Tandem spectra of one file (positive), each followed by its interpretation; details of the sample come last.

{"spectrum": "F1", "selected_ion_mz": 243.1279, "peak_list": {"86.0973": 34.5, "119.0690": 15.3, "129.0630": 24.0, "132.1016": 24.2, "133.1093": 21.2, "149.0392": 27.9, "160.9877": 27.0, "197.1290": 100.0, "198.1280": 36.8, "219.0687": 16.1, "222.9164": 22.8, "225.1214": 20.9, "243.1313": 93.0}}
By mass alone: 119.0690 C5H11O3+, 86.0973 C5H12N+. Often a marker: 86.0973 (leucine or isoleucine immonium); isomers are possible. Elutes at 137 s.

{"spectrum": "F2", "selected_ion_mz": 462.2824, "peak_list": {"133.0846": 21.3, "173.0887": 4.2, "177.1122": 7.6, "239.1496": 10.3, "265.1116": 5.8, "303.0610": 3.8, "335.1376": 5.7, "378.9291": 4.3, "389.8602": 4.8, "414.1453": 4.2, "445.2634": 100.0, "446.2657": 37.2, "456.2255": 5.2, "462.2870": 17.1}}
Candidate ion formulas, none certain: C26H40NO6+, score 0.11. Elutes at 151 s.

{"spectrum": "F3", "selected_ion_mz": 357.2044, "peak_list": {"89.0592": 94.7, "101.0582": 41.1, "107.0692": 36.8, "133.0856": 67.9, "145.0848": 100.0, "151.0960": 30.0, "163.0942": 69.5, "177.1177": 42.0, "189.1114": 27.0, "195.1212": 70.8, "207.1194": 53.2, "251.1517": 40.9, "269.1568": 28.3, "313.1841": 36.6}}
By mass alone: 107.0692 C4H11O3+, 89.0592 C4H9O2+. Often a marker: 89.0592 (polyethylene glycol unit); isomers are possible. Elutes at 131 s.

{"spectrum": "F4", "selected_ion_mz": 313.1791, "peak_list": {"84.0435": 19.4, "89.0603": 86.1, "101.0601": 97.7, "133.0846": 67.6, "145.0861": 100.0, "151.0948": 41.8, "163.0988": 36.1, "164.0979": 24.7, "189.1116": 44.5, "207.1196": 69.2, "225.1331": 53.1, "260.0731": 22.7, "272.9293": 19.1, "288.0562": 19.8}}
By mass alone: 89.0603 C4H9O2+. Often a marker: 89.0603 (polyethylene glycol unit); isomers are possible. Elutes at 115 s.

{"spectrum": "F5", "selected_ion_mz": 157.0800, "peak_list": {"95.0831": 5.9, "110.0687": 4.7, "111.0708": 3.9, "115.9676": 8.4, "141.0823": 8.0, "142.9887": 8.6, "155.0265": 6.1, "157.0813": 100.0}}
Tentative composition C7H13N2S+. A better scan would help confirm this. Elutes at 120 s.

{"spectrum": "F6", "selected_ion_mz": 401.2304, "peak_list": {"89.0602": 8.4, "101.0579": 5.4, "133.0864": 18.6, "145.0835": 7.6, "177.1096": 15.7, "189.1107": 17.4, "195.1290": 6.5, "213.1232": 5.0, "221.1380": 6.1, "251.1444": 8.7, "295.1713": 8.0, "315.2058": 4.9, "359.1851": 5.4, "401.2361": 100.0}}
Mass differences fit C3H6 to 359.1851. By mass alone: 89.0602 C4H9O2+. Often a marker: 89.0602 (polyethylene glycol unit); isomers are possible. Elutes at 145 s.

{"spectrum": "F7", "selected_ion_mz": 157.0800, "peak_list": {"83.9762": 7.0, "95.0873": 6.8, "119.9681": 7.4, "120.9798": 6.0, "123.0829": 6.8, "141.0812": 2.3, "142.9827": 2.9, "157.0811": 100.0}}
Tentative composition C7H13N2S+. A better scan would help confirm this. Elutes at 121 s.

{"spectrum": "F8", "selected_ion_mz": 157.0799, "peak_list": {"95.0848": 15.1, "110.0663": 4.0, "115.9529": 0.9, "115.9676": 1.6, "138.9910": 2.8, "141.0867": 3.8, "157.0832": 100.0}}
Candidate ion formulas, none certain: C7H13N2S+, score 0.11. Elutes at 165 s.

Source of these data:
Source: Homo sapiens
Instrument: maXis
Extract: ethanol-water 1:1
Material: facial skin swab
Method: C18 reverse phase, ESI positive, maXis
Clinical group: healthy
Dataset: Shiseido skin samples
Accession: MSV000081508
